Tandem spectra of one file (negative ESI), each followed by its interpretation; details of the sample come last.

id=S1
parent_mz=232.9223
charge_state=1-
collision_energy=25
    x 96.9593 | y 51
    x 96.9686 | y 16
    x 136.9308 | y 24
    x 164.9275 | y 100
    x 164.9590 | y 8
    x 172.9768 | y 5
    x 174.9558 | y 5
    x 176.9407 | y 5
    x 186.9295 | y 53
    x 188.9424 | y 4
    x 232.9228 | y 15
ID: Likely inorganic or metal-containing ion. The spectrum may be mixed. Observed at 22.0 min.

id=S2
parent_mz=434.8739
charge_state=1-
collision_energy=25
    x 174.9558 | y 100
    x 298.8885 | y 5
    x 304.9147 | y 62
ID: Reads as copper adduct ion (CuC12H4O12S-). Observed at 22.0 min.

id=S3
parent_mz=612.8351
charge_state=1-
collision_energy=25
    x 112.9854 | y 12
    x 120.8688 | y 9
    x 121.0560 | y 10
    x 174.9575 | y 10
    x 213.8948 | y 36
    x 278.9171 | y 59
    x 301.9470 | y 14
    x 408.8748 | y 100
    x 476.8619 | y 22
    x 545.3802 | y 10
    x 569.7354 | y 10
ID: Likely inorganic or metal-containing ion. Observed at 22.0 min.

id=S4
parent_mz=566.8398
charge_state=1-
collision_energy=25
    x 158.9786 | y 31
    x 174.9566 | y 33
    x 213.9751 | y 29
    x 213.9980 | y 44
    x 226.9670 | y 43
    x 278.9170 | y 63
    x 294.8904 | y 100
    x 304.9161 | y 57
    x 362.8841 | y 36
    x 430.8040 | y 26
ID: Likely inorganic or metal-containing ion. Observed at 22.0 min.

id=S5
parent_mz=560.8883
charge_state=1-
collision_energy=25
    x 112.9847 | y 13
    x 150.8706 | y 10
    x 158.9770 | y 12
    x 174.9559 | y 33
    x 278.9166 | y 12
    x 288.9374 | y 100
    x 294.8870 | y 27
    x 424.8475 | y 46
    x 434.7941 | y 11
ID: Likely inorganic or metal-containing ion. Observed at 22.0 min.

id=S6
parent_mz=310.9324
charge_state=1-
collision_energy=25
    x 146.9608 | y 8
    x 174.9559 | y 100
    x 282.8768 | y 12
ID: Likely inorganic or metal-containing ion. Observed at 22.0 min.

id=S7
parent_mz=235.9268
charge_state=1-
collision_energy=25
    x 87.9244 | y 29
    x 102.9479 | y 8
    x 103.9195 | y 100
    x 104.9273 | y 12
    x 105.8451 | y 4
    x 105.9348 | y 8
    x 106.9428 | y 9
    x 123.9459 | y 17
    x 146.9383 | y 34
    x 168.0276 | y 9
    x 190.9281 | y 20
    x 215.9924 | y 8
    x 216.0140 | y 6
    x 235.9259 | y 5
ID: Likely inorganic or metal-containing ion. Observed at 22.0 min.

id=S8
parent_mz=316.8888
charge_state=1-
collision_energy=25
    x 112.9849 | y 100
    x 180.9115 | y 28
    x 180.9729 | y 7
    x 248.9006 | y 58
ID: Likely inorganic or metal-containing ion. The spectrum may be mixed. Observed at 22.0 min.

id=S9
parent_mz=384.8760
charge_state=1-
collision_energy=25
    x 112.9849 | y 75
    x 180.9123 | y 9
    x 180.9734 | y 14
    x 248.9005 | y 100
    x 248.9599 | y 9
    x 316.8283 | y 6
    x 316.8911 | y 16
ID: Likely inorganic or metal-containing ion. The spectrum may be mixed. Observed at 22.0 min.

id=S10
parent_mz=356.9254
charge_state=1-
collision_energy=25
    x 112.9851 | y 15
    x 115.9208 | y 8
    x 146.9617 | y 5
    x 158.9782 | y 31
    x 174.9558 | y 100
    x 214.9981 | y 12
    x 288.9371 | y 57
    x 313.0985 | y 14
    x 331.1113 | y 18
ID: Likely inorganic or metal-containing ion. Observed at 22.0 min.

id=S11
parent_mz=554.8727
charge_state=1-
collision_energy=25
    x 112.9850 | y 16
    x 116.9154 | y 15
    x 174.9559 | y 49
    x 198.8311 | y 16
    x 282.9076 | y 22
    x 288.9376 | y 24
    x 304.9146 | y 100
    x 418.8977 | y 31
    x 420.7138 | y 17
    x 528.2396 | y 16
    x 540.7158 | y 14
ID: Likely inorganic or metal-containing ion. Observed at 22.0 min.

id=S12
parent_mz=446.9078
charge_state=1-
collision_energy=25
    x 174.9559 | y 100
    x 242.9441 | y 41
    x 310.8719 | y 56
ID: Likely inorganic or metal-containing ion. Observed at 22.0 min.

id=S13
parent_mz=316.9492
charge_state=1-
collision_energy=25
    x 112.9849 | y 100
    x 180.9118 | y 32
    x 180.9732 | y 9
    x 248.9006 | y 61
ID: Likely inorganic or metal-containing ion. Observed at 22.0 min.

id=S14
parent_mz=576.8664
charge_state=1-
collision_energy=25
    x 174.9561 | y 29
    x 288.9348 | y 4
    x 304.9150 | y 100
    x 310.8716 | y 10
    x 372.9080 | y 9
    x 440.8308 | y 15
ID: Likely inorganic or metal-containing ion. Observed at 22.0 min.

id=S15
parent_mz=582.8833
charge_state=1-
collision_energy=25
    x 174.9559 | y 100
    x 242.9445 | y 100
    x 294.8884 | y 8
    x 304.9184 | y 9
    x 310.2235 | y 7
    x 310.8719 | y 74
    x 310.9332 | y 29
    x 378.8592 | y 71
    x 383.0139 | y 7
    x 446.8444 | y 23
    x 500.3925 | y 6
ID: Likely inorganic or metal-containing ion. Observed at 22.0 min.

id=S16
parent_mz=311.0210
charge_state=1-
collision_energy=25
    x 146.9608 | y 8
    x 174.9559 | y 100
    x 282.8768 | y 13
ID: Likely inorganic or metal-containing ion. The spectrum may be mixed. Observed at 22.0 min.

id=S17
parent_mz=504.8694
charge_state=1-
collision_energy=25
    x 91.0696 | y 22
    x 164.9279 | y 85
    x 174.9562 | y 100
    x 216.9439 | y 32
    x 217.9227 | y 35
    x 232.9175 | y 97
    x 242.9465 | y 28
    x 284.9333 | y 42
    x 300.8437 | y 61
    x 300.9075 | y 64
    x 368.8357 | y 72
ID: Likely inorganic or metal-containing ion. Observed at 22.0 min.

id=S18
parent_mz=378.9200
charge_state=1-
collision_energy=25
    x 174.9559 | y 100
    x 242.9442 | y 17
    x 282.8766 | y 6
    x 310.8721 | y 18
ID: Likely inorganic or metal-containing ion. Observed at 22.0 min.

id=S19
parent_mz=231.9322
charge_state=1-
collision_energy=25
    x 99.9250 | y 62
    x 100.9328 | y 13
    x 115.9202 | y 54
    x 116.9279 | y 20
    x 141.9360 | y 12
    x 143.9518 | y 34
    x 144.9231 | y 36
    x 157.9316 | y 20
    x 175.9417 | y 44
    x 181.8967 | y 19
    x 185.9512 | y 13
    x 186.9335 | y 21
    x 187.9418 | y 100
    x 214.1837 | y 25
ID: Likely inorganic or metal-containing ion. Observed at 22.0 min.

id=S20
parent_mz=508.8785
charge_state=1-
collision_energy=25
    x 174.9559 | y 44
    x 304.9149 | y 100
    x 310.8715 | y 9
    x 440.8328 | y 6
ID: Likely inorganic or metal-containing ion. Observed at 22.0 min.

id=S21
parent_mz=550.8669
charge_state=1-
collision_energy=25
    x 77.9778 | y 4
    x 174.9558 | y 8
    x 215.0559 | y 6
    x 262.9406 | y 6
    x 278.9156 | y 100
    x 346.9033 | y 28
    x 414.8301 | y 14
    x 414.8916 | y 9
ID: Likely inorganic or metal-containing ion. Observed at 22.0 min.

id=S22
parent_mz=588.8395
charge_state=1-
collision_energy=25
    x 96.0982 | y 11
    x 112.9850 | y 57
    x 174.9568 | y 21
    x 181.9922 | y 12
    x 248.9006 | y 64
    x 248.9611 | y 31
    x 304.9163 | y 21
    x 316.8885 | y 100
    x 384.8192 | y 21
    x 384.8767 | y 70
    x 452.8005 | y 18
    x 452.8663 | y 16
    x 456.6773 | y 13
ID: Likely inorganic or metal-containing ion. Observed at 22.0 min.

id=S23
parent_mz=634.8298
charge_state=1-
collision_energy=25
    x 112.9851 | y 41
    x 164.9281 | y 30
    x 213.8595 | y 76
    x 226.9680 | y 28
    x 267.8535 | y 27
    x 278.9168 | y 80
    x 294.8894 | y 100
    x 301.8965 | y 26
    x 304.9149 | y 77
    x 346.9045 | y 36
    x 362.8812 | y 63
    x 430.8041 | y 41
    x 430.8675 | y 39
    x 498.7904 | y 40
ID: Likely inorganic or metal-containing ion. Observed at 22.0 min.

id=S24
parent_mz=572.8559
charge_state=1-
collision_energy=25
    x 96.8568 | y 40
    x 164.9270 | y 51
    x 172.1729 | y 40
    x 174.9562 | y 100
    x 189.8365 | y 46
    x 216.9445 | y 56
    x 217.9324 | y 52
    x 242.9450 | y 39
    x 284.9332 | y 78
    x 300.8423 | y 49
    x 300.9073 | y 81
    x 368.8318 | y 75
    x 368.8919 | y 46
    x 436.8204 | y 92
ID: Likely inorganic or metal-containing ion. Observed at 22.0 min.

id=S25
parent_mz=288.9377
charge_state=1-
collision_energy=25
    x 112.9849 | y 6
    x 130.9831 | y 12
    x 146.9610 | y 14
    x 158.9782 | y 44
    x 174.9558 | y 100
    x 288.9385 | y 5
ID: Likely inorganic or metal-containing ion. Observed at 22.0 min.

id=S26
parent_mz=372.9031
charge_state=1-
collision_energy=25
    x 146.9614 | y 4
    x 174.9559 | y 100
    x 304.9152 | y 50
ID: Likely inorganic or metal-containing ion. Observed at 22.0 min.

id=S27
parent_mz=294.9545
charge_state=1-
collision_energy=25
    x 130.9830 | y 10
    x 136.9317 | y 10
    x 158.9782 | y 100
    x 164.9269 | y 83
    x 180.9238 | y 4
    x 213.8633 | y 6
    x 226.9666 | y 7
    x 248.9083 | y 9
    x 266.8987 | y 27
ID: Likely inorganic or metal-containing ion. The spectrum may be mixed. Observed at 22.0 min.

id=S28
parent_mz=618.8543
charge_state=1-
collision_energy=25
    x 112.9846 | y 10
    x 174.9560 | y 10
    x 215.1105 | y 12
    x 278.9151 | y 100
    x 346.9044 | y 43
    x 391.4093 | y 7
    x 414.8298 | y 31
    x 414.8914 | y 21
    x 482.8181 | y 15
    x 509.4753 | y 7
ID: Likely inorganic or metal-containing ion. Observed at 22.0 min.

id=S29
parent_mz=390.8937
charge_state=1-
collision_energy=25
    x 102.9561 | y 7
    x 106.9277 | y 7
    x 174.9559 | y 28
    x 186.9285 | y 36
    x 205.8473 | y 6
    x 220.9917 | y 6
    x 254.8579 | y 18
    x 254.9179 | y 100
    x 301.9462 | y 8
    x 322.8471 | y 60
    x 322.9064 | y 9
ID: Likely inorganic or metal-containing ion. Observed at 22.0 min.

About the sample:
Organism: Homo sapiens
Acquired on: ABI Sciex 6600 TripleTOF
Preparation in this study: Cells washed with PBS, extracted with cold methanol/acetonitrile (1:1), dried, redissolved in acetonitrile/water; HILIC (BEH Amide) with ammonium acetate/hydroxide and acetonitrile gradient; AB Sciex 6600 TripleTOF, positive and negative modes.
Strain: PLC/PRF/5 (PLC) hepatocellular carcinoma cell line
Genotype: wild type
Material: Cultured cells
Sample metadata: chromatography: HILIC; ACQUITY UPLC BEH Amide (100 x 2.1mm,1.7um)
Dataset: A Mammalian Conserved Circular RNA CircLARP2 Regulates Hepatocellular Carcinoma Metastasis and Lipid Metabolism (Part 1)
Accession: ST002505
